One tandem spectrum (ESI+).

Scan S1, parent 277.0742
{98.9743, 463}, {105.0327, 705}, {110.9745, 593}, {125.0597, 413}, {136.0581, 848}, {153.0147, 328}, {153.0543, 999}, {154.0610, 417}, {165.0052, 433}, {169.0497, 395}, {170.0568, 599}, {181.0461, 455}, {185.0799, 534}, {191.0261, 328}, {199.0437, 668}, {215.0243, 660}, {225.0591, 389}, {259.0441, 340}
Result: Fragments with one fitting formula: 153.0543 C8H9O3+, 125.0597 C7H9O2+. RT = 185 s

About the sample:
Sample origin: Homo sapiens
Instrument: maXis
Study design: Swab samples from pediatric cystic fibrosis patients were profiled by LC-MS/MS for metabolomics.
Sample: clinical group: pediatric cystic fibrosis; method: maXis LC-MS/MS
Dataset: Pediatric CF samples
